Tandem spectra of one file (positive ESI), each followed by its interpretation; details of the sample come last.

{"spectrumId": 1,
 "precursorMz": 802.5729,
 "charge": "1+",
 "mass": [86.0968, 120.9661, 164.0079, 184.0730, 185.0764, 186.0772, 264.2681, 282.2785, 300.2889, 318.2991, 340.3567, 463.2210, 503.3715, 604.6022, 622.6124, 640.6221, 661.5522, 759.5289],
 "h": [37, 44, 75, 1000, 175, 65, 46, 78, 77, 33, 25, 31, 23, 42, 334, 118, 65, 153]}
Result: Best ion formula, uncertain: C45H82NNaO7P+. This ion alone may not settle the call. Eluted at 710 s. CE 25.
Annotated peaks: 759.5289 = C43H77NaO7P+ (loss of C2H5N); 661.5522 = C43H74NaO3+; 622.6124 = C40H80NO3+; 282.2785 = C18H36NO+; 264.2681 = C18H34N+; 164.0079 = C2H8NNaO4P+

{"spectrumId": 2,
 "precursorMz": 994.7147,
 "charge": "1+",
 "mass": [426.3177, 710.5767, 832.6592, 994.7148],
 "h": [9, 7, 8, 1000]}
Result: Likely the lipid Hex2Cer 42:2;O2 (C54H101NO13, [M+Na]+). A better scan would help confirm this. Eluted at 711 s. CE 25.
Annotated peaks: 994.7148 = C54H101NNaO13+ precursor; 710.5767 = C38H80NO10+; 426.3177 = C31H40N+

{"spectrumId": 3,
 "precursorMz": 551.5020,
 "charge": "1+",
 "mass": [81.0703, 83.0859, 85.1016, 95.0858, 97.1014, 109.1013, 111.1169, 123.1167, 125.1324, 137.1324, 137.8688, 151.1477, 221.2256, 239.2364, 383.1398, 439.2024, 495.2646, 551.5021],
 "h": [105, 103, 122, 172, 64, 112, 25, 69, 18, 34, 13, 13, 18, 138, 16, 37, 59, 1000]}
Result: The ion is C35H67O4+. Eluted at 711 s. CE 25.
Annotated peaks: 551.5021 = C35H67O4+ precursor; 239.2364 = C16H31O+; 151.1477 = C11H19+; 137.1324 = C10H17+; 125.1324 = C9H17+; 123.1167 = C9H15+; 111.1169 = C8H15+; 109.1013 = C8H13+; 97.1014 = C7H13+; 95.0858 = C7H11+; 85.1016 = C6H13+; 83.0859 = C6H11+; 81.0703 = C6H9+

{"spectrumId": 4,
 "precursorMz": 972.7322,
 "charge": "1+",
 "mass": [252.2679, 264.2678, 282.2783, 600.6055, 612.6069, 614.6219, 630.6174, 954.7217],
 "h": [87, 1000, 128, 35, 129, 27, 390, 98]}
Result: The ion is C54H102NO13+. Eluted at 712 s. CE 25.

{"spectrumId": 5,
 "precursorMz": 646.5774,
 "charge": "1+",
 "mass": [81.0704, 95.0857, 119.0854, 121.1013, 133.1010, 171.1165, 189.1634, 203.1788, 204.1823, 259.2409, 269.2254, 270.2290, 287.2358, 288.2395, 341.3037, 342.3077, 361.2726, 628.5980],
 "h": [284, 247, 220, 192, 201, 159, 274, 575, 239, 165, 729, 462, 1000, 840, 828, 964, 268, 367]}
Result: Best ion formula, uncertain: C41H76NO4+. Eluted at 712 s. CE 25.

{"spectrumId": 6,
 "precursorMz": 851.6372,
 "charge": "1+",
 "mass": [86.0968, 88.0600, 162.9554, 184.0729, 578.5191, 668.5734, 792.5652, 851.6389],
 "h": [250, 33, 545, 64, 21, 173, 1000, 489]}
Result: Likely the lipid SM 42:2;O2 (C47H93N2O6P, [M+K]+). This ion alone may not settle the call. Eluted at 713 s. CE 25.
Annotated peaks: 851.6389 = C47H93KN2O6P+ precursor; 792.5652 = C44H84KNO6P+ (loss of C3H9N); 86.0968 = C5H12N+

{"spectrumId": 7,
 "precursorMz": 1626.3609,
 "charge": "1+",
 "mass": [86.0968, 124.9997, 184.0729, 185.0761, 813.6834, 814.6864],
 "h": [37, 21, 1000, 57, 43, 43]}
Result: [2M+H]+ of SM 42:2;O2, C47H93N2O6P. This ion alone may not settle the call. Eluted at 714 s. CE 25.

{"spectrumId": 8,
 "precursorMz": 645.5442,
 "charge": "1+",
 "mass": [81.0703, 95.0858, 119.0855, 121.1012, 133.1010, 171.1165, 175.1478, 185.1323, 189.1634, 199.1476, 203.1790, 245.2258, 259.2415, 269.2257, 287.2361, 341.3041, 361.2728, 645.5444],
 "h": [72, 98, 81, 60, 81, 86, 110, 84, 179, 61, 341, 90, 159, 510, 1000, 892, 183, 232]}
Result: The ion is C41H73O5+. Eluted at 715 s. CE 25.

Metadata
Source: Mus musculus
Mass spectrometer: Thermo Q Exactive Plus Orbitrap
Study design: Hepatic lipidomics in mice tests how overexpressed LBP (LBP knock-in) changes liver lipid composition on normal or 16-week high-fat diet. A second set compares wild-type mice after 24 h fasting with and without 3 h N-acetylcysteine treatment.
Genotype: wild type
Material: liver
Method: positive mode, reversed phase C18
Treatment: 24 h fasting, no NAC
Sample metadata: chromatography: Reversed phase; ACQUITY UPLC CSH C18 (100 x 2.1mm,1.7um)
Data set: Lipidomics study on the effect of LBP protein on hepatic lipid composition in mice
